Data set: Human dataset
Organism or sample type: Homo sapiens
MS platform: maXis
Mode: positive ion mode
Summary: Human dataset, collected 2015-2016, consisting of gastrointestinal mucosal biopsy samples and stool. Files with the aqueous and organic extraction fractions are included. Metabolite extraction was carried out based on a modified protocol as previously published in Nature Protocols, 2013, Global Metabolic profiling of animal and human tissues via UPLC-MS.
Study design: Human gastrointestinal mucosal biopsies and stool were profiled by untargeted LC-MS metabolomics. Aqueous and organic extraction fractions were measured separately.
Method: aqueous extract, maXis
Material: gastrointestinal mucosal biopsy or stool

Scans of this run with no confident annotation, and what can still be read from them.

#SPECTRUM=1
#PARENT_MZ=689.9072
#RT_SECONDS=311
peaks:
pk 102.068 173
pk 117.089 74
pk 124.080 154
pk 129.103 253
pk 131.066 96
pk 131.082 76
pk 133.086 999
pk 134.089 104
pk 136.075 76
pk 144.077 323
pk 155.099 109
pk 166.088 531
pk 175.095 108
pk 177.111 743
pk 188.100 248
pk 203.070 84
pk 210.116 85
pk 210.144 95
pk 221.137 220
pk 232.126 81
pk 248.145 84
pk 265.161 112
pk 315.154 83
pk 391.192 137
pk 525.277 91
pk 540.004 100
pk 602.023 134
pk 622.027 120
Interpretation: By mass alone: 133.086 C6H13O3+, 129.103 C6H13N2O+. Often a marker: 133.086 (polyethylene glycol unit); isomers are possible. No formula scored well. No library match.

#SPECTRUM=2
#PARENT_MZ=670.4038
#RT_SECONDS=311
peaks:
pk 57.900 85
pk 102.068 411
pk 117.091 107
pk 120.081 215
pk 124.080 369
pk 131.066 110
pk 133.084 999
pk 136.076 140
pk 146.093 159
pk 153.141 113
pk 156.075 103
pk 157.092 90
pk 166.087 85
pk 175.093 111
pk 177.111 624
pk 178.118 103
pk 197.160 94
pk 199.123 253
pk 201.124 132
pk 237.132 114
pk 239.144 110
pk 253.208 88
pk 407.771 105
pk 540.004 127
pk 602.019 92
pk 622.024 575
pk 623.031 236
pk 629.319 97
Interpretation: By mass alone: 136.076 C8H10NO+, 120.081 C8H10N+, 117.091 C6H13O2+. Often a marker: 120.081 (phenylalanine immonium); isomers are possible. No formula scored well. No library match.

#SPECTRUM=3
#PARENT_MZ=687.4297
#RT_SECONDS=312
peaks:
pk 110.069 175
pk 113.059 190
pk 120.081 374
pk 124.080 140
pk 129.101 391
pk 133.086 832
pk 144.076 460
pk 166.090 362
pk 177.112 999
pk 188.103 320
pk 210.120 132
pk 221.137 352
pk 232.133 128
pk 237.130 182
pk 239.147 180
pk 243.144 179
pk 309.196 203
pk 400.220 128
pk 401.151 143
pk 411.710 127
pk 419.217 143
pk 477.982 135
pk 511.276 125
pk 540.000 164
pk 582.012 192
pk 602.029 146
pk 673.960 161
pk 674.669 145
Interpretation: By mass alone: 144.076 C5H10N3O2+, 133.086 C6H13O3+. Often a marker: 133.086 (polyethylene glycol unit); isomers are possible. No formula scored well. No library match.

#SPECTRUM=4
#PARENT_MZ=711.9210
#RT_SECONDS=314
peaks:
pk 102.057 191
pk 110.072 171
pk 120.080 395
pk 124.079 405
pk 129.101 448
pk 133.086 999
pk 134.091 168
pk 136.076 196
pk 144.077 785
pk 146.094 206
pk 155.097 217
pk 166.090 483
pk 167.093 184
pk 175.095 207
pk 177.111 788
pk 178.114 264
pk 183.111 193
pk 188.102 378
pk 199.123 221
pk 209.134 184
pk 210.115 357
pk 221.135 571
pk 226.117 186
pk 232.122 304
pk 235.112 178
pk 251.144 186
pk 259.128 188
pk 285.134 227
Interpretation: By mass alone: 136.076 C8H10NO+, 133.086 C6H13O3+. Often a marker: 136.076 (tyrosine immonium), 133.086 (polyethylene glycol unit); isomers are possible. No formula scored well. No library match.

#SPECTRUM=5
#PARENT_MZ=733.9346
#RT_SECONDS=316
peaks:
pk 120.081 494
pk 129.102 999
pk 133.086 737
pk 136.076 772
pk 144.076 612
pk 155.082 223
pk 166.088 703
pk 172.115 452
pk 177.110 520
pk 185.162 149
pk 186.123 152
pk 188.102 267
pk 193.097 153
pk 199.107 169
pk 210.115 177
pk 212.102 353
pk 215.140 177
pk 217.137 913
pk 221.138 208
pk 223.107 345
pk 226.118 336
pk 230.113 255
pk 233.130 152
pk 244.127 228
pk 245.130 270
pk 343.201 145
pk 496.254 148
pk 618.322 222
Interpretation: By mass alone: 136.076 C8H10NO+, 133.086 C6H13O3+, 129.102 C6H13N2O+, 120.081 C8H10N+. Often a marker: 136.076 (tyrosine immonium), 133.086 (polyethylene glycol unit), 120.081 (phenylalanine immonium); isomers are possible. No formula scored well. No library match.

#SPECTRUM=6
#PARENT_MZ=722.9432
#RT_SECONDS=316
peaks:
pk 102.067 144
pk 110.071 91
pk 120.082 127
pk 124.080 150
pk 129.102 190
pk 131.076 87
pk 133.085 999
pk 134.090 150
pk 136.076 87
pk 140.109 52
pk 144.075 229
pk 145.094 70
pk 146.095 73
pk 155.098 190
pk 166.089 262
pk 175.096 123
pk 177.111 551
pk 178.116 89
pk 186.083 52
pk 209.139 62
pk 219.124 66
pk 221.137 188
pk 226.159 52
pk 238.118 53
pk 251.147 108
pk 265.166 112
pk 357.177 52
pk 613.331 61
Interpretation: By mass alone: 136.076 C8H10NO+, 110.071 C5H8N3+. No formula scored well. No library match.

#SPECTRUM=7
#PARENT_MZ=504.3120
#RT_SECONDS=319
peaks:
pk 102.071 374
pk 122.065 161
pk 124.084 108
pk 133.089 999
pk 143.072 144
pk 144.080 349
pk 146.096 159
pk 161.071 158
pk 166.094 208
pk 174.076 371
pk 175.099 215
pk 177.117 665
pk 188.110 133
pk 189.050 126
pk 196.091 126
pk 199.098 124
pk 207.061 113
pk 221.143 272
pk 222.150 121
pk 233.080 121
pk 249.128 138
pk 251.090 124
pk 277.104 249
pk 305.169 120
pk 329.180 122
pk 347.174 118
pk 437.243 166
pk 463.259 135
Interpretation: By mass alone: 146.096 C10H12N+, 144.080 C10H10N+. No formula scored well. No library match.

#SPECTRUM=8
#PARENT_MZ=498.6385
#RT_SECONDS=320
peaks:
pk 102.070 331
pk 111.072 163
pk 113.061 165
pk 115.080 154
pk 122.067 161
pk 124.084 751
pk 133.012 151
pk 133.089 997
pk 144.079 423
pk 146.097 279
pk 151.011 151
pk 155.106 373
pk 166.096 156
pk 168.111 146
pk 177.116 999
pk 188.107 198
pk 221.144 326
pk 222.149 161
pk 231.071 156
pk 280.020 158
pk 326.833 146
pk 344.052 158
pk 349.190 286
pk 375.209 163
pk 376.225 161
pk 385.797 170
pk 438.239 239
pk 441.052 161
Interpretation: By mass alone: 155.106 C9H15O2+, 146.097 C10H12N+. No formula scored well. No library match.
